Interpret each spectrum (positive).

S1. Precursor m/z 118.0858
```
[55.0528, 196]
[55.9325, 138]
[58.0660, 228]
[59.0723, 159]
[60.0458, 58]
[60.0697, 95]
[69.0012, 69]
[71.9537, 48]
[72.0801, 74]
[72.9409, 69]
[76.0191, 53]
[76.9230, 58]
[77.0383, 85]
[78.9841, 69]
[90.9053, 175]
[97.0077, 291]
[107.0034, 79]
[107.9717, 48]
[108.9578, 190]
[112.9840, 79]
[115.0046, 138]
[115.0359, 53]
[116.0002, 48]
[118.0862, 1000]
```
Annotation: Ion formula C5H12NO2+; adduct and structure open. Observed at 5.8 min.

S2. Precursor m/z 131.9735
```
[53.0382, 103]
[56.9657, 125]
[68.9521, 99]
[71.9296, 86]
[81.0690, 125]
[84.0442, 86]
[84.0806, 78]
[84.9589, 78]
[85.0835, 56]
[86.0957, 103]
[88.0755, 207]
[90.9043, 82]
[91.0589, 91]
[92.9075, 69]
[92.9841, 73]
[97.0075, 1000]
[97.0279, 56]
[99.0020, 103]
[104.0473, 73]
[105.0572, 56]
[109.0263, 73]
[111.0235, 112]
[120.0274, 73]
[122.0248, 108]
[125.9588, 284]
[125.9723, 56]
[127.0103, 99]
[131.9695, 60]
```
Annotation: No annotation. Observed at 5.9 min.

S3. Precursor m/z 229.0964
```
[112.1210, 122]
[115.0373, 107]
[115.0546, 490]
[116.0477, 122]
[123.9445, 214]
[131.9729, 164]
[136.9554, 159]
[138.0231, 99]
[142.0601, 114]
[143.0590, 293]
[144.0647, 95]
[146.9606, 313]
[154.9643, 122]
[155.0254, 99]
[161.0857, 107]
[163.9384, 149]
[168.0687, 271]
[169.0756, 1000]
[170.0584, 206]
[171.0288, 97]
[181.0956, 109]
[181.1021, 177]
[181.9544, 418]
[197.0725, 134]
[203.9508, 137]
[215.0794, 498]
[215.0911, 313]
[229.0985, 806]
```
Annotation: C13H13N2O2+; most likely C13H12N2O2 as [M+H]+. No structure assigned. Observed at 5.9 min.

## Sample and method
Sample origin: Dictyotales
Acquired on: UHPLC-ESI-MS qTof
Preparation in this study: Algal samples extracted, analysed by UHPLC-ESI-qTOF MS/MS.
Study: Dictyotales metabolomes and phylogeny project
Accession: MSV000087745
